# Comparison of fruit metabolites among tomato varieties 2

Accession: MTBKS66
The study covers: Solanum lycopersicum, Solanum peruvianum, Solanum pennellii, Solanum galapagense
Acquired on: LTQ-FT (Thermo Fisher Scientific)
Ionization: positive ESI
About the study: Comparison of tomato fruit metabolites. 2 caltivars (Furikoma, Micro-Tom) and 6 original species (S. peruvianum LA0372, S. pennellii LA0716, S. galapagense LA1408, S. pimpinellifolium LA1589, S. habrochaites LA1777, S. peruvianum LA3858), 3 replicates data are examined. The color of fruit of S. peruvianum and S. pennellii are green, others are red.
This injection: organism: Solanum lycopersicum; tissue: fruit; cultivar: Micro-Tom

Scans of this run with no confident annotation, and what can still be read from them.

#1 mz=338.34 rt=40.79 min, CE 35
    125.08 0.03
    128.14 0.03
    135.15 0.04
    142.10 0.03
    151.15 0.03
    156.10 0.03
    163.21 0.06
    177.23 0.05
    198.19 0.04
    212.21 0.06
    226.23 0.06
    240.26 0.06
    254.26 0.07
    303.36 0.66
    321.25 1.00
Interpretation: Ion formula C22H44NO+; adduct and structure open. A better scan would help confirm this.

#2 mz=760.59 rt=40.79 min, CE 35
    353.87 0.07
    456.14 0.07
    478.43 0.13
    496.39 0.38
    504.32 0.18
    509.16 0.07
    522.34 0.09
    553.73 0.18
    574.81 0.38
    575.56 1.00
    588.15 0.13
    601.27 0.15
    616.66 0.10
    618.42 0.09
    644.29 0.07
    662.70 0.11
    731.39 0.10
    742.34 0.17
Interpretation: Tentatively the lipid PC 34:1 (C42H83NO8P, [M]+). A better scan would help confirm this.

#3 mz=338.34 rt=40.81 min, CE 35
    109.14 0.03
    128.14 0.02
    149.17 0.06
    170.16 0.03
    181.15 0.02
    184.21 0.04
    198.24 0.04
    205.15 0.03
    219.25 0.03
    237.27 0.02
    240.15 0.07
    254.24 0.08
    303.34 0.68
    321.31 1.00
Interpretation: Ion formula C22H44NO+; adduct and structure open. A better scan would help confirm this.

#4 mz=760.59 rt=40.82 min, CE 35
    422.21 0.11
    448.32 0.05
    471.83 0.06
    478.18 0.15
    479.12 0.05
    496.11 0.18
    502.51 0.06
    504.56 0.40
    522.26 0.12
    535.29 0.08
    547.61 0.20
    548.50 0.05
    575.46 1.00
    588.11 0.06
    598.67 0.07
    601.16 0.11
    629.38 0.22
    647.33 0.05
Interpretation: Tentative composition C42H83NO8P+. A better scan would help confirm this.

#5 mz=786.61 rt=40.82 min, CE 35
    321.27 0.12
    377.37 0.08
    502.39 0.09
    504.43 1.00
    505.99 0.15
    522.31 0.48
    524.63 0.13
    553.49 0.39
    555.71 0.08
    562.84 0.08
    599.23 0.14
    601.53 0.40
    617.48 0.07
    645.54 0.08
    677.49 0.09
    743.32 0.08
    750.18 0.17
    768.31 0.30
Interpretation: Tentatively the lipid PC 36:2 (C44H85NO8P, [M]+).

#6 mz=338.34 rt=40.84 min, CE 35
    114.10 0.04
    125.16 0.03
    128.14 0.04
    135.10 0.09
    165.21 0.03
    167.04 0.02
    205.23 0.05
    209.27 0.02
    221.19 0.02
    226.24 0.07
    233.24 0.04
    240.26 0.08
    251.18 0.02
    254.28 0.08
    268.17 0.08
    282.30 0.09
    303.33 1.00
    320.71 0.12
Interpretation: Ion formula C22H44NO+; adduct and structure open. A better scan would help confirm this.

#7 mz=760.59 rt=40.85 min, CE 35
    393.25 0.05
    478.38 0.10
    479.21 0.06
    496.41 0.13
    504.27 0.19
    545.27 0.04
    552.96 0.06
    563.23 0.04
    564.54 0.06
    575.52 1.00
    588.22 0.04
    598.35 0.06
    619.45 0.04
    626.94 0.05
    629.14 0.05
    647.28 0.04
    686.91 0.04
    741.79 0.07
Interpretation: Tentative composition C42H83NO8P+.

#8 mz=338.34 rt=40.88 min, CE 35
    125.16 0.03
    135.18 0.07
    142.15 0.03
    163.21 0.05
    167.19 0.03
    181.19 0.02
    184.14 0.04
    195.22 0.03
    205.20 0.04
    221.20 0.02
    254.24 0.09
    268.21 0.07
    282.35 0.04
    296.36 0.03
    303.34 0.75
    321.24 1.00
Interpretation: Tentative composition C22H44NO+. A better scan would help confirm this.

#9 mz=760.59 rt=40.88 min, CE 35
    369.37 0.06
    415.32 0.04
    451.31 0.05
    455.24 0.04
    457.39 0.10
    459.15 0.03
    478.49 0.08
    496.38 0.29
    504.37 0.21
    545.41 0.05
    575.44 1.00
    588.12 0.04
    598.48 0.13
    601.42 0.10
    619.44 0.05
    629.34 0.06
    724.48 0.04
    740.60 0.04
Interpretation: Tentatively the lipid PC 34:1 (C42H83NO8P, [M]+). A better scan would help confirm this.

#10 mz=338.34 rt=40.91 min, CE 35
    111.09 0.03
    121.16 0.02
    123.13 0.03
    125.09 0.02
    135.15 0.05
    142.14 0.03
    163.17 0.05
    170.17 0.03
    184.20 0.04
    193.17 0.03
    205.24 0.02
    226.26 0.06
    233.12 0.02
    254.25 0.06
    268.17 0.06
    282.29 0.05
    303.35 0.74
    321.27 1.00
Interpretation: Tentative composition C22H44NO+. A better scan would help confirm this.

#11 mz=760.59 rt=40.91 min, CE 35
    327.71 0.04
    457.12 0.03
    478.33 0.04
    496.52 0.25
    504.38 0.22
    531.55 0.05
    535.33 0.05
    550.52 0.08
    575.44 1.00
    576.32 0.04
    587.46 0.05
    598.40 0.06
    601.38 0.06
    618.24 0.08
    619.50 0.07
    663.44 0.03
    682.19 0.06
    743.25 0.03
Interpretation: Tentative composition C42H83NO8P+. A better scan would help confirm this.

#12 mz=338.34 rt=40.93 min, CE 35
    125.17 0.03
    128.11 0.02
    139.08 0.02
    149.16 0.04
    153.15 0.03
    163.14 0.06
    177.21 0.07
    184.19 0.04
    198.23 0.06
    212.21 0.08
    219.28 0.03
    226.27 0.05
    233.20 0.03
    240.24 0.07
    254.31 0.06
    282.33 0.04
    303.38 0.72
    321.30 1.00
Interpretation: Tentative composition C22H44NO+. A better scan would help confirm this.

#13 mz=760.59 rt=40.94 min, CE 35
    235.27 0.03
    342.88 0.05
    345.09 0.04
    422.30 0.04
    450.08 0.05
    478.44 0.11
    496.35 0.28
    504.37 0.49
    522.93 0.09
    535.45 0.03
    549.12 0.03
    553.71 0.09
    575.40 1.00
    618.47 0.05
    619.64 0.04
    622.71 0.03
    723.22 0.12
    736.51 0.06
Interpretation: Tentatively the lipid PC 34:1 (C42H83NO8P, [M]+).

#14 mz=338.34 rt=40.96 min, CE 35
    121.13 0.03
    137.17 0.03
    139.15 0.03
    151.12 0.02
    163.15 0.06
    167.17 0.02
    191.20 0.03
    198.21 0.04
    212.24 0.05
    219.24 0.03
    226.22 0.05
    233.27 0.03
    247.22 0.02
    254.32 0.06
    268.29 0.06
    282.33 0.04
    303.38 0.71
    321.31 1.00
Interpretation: Ion formula C22H44NO+; adduct and structure open. A better scan would help confirm this.

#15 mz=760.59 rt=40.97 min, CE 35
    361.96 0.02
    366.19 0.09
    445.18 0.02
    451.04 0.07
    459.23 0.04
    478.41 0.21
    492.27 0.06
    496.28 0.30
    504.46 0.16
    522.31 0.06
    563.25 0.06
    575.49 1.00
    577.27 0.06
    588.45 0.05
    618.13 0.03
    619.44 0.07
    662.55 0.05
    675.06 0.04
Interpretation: Tentative composition C42H83NO8P+. A better scan would help confirm this.

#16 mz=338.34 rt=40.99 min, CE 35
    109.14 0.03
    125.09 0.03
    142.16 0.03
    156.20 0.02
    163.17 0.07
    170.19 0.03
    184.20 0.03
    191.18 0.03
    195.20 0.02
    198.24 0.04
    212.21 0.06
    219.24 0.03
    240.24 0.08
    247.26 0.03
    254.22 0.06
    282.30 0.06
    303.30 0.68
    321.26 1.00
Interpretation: Tentative composition C22H44NO+. A better scan would help confirm this.

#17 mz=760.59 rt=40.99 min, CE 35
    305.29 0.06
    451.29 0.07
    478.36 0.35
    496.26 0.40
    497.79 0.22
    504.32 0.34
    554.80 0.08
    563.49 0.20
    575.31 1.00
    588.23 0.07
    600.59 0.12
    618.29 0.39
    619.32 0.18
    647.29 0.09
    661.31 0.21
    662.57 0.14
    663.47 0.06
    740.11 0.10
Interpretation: Tentative composition C42H83NO8P+. A better scan would help confirm this.

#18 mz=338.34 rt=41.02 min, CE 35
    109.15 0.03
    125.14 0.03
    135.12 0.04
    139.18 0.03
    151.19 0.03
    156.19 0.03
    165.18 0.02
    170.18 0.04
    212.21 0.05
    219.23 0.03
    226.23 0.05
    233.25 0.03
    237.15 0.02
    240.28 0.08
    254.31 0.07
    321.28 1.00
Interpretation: Tentative composition C22H44NO+. A better scan would help confirm this.

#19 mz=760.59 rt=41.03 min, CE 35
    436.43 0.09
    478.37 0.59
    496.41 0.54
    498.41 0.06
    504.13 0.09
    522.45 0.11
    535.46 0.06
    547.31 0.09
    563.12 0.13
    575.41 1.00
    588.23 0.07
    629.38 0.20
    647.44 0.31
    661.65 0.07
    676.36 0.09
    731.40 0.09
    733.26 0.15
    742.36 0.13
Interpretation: Tentatively the lipid PC 34:1 (C42H83NO8P, [M]+).

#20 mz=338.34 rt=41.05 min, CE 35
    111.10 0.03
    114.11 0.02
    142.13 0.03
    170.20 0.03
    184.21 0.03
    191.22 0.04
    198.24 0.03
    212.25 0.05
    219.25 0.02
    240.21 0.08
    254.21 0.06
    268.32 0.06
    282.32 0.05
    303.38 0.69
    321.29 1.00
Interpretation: Tentative composition C22H44NO+. A better scan would help confirm this.

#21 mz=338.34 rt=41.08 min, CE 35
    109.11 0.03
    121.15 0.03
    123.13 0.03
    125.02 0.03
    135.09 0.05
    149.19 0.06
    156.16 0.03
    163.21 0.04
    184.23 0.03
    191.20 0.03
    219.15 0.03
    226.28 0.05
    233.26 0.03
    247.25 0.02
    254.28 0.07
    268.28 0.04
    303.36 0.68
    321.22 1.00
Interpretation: Tentative composition C22H44NO+. A better scan would help confirm this.

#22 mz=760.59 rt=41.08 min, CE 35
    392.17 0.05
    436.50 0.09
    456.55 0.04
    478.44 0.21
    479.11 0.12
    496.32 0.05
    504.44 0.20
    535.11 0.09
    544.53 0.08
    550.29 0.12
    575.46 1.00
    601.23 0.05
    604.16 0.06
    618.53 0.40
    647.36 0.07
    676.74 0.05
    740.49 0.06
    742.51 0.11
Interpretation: Tentatively the lipid PE 37:1 (C42H82NO8P, [M+H]+). A better scan would help confirm this.

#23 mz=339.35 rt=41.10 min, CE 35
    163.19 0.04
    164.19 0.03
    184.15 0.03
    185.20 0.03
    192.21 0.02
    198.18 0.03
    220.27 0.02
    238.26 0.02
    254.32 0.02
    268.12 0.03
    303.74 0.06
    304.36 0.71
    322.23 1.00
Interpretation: Ion formula C22H44NO+; adduct and structure open. The selected precursor is its M+1 isotope peak.

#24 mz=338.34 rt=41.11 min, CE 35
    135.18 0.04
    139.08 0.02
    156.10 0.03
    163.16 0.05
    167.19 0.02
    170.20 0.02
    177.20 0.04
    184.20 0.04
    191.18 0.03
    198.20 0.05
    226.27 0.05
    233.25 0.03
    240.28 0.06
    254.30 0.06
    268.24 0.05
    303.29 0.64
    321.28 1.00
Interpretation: Ion formula C22H44NO+; adduct and structure open. A better scan would help confirm this.

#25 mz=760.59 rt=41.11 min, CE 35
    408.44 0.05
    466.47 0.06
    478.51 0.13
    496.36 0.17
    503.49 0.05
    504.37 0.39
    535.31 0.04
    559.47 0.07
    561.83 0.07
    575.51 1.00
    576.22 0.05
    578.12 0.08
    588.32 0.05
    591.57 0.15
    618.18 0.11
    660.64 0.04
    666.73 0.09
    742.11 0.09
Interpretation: Tentative composition C42H83NO8P+. A better scan would help confirm this.
